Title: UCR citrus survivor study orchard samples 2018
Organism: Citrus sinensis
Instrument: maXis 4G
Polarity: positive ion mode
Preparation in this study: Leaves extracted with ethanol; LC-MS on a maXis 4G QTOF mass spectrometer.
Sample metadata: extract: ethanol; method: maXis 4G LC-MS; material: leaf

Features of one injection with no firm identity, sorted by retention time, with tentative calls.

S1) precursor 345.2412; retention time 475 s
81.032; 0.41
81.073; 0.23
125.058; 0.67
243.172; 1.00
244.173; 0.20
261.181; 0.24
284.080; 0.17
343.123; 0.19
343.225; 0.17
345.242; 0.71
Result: No confident formula. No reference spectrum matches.

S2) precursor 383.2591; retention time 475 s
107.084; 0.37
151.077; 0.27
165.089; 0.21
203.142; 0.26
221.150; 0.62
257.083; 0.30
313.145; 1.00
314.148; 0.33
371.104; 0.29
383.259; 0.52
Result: Best ion formula, uncertain: C25H35O3+. A better scan would help confirm this. Much of the strong signal is not assigned to this ion.

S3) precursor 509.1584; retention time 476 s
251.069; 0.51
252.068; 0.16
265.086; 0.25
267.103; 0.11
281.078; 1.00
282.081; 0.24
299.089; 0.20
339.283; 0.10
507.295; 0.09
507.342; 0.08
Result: Reads as metal adduct ion. Estimated probability 0.57.

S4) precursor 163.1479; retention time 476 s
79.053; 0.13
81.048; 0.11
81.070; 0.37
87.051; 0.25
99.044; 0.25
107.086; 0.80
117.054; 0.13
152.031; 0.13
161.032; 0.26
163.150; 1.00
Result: The ion is C12H19+. A better scan would help confirm this. Estimated probability 0.97.
Peaks:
- m/z 163.150 C12H19+ precursor
- m/z 107.086 C8H11+ loss of C4H8
- m/z 81.070 C6H9+ loss of C6H10

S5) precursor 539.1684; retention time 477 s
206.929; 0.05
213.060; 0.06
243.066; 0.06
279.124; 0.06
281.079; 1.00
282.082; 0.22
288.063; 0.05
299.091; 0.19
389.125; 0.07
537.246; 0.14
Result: Best ion formula, uncertain: C30H28NaO8+. Estimated probability 0.85.
Peaks:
- m/z 299.091 C17H15O5+
- m/z 281.079 C15H14NaO4+
- m/z 243.066 C14H11O4+
- m/z 213.060 C6H13O8+

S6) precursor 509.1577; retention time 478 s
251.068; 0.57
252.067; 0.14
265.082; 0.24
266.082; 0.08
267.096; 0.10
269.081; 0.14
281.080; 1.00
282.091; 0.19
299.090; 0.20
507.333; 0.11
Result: Reads as metal adduct ion. Estimated probability 0.57.

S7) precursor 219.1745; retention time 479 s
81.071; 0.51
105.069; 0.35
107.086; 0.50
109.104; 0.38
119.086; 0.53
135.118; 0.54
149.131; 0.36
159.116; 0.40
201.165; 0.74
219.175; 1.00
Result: The ion is C15H23O+.

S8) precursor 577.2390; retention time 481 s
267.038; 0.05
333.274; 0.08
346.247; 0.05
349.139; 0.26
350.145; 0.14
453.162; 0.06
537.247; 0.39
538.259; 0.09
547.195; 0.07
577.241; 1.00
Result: No confident formula. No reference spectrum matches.

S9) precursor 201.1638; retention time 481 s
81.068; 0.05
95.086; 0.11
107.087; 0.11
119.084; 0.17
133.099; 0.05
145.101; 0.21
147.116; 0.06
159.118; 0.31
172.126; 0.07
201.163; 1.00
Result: The ion is C15H21+.

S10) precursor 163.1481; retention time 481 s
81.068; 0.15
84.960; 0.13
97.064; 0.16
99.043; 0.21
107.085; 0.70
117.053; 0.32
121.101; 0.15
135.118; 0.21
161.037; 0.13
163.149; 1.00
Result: Best ion formula, uncertain: C12H19+.

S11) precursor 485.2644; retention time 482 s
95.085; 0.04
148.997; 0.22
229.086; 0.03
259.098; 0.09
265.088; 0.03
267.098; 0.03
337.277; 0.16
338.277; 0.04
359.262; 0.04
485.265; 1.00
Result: [M+Na]+ of C23H43O7P; probably CCCCCC=CCC=CCCCCCCCC(=O)OCC(O)COP(=O)(O)OCC or a near isomer.

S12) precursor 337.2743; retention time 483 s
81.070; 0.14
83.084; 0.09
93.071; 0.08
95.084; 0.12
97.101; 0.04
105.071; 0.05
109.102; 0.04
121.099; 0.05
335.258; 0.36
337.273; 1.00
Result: The ion is C21H37O3+. Possibly formed in the source.

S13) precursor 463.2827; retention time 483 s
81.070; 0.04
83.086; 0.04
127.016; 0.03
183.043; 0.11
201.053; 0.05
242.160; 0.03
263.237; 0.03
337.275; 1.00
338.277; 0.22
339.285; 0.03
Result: The ion is C23H44O7P+.

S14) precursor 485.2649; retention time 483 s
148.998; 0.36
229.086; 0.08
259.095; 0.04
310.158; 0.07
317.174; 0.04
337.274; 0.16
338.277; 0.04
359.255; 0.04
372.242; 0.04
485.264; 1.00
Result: Likely formula C23H43O7P ([M+Na]+, ion C23H43NaO7P+). Estimated probability 0.89.
Peaks:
- m/z 485.264 C23H43NaO7P+ precursor
- m/z 359.255 C21H36NaO3+ loss of C2H7O4P
- m/z 337.274 C21H37O3+ loss of C2H6NaO4P
- m/z 229.086 C14H13O3+
- m/z 148.998 C2H7NaO4P+
Structure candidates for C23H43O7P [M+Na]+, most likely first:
- CCCCCC=CCC=CCCCCCCCC(=O)OCC(O)COP(=O)(O)OCC, p=0.23
- CCCCCC=CCC=CCCCCCCCC(=O)OCC(O)COP(=O)(OC)OC (in silico), p=0.09
- not listed, p=0.68

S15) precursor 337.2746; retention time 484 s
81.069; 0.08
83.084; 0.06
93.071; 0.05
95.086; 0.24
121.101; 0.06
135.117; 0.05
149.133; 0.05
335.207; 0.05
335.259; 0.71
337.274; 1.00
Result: The ion is C21H37O3+. Possibly formed in the source.

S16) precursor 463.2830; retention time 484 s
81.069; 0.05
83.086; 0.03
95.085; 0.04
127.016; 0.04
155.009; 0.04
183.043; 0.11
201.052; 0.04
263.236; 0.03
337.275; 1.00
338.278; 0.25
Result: The ion is C23H44O7P+.

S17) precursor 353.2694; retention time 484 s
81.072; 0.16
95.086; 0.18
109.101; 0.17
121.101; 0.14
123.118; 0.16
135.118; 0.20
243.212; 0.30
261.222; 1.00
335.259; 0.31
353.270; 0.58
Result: Likely formula C21H36O4 ([M+H]+, ion C21H37O4+). Estimated probability 0.95.
Peaks:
- m/z 353.270 C21H37O4+ precursor
- m/z 335.259 C21H35O3+ loss of H2O
- m/z 261.222 C18H29O+ loss of C3H8O3
- m/z 135.118 C10H15+
- m/z 123.118 C9H15+
- m/z 121.101 C9H13+
- m/z 109.101 C8H13+
- m/z 95.086 C7H11+

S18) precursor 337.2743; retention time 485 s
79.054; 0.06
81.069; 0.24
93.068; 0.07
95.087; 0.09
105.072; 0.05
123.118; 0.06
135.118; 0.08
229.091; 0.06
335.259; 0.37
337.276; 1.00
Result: Tentative formulas, best first: C21H37O3+ (score 0.87, explains 35%). Assuming C21H37O3+: peaks explained: 135.118 C10H15+, 123.118 C9H15+, 81.069 C6H9+, 79.054 C6H7+. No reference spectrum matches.

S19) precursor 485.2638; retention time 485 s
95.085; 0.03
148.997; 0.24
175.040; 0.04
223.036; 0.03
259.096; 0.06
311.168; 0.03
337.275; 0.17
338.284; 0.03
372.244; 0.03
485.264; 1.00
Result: [M+Na]+ of C23H43O7P; a weak lead is CCCCCC=CCC=CCCCCCCCC(=O)OCC(O)COP(=O)(O)OCC or something close to it.

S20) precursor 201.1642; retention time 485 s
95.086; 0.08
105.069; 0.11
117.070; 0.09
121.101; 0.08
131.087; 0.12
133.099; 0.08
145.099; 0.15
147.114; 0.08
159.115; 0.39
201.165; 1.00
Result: The ion is C15H21+.

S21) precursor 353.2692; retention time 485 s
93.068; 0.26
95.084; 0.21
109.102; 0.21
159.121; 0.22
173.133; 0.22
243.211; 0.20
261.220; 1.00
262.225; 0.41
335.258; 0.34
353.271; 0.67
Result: Mass differences fit H2O to 335.258. No confident formula. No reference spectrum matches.

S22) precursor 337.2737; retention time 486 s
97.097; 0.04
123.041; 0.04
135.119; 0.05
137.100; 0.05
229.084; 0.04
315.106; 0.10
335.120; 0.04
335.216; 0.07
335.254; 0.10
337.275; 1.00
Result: Best ion formula, uncertain: C21H37O3+. Possibly formed in the source.

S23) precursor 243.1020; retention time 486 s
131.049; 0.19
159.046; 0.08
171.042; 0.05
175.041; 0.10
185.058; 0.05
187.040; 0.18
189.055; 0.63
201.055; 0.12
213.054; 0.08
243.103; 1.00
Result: Mass differences fit C3H6 to 201.055, C4H8 to 187.040. Tentative formulas, best first: C15H15O3+ (score 0.92, explains 46%). Assuming C15H15O3+: peaks explained: 213.054 C13H9O3+, 201.055 C12H9O3+, 189.055 C11H9O3+, 187.040 C11H7O3+, 131.049 C9H7O+. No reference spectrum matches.

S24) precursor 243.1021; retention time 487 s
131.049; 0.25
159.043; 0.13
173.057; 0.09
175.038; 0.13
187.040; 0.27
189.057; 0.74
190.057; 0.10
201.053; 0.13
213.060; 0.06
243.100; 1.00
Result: The ion is C15H15O3+. A better scan would help confirm this.

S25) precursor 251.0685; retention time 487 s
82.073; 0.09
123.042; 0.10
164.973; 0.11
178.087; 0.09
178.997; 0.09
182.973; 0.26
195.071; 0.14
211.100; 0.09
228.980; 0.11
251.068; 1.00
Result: No confident formula. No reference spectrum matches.

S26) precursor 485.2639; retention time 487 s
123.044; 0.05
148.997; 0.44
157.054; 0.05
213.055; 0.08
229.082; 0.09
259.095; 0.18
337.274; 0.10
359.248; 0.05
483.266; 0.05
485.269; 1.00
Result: Low-mass fragments fit 123.044 C7H7O2+. No confident formula. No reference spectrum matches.

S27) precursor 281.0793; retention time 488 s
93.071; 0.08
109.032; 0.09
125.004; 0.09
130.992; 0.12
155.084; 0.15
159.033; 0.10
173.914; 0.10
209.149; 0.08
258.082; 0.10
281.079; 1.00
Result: Best ion formula, uncertain: C15H14NaO4+. A better scan would help confirm this.

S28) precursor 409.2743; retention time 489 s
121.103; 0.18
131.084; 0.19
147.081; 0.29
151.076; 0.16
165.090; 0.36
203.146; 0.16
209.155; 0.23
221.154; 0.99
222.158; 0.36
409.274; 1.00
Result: Best ion formula, uncertain: C27H37O3+. A better scan would help confirm this. Estimated probability 0.87.
Peaks:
- m/z 409.274 C27H37O3+ precursor
- m/z 221.154 C14H21O2+ loss of C13H16O
- m/z 165.090 C10H13O2+
- m/z 151.076 C9H11O2+
- m/z 147.081 C10H11O+

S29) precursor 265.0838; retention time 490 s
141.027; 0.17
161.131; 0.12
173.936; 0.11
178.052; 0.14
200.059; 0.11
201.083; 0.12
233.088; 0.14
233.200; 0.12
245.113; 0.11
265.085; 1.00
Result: The ion is C15H14NaO3+. Another ion of the same compound would help confirm this.

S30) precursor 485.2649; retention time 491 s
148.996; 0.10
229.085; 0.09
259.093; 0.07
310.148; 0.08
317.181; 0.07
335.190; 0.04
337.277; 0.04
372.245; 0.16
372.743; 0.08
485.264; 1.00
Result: Best ion formula, uncertain: C23H43NaO7P+. A better scan would help confirm this.

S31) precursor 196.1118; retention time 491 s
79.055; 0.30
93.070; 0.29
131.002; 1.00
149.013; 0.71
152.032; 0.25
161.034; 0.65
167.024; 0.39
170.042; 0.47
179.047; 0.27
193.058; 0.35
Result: Low-mass fragments fit 79.055 C6H7+. No confident formula. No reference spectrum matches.

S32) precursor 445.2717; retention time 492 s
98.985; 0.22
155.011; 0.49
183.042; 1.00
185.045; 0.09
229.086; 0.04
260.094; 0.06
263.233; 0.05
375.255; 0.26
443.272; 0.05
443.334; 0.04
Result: Best ion formula, uncertain: C23H42O6P+. Estimated probability 0.59.
Peaks:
- m/z 229.086 C14H13O3+
- m/z 183.042 C5H12O5P+
- m/z 155.011 C3H8O5P+
- m/z 98.985 H4O4P+
Structure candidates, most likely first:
- CCCCCC=CCC=CCCCCCCCC(=O)OCC(O)COP(=O)(O)OCC as [M+H-H2O]+, p=0.15
- 1-O-(geranylgeranyl)glycerol 3-phosphate, CC(C)=CCCC(C)=CCCC(C)=CCCC(C)=CCOCC(O)COP(=O)(O)O as [M+H]+, p=0.11
- not listed, p=0.74

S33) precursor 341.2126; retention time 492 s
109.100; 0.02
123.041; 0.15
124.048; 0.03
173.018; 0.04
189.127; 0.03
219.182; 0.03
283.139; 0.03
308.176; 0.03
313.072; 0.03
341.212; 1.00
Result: Best ion formula, uncertain: C22H29O3+. A better scan would help confirm this.

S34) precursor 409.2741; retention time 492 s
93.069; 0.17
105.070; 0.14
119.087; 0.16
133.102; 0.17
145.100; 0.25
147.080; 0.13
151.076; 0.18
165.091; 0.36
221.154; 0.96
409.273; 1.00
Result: The ion is C27H37O3+. A better scan would help confirm this. Estimated probability 0.91.
Peaks:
- m/z 409.273 C27H37O3+ precursor
- m/z 221.154 C14H21O2+ loss of C13H16O
- m/z 165.091 C10H13O2+
- m/z 151.076 C9H11O2+
- m/z 147.080 C10H11O+
- m/z 105.070 C8H9+
- m/z 93.069 C7H9+
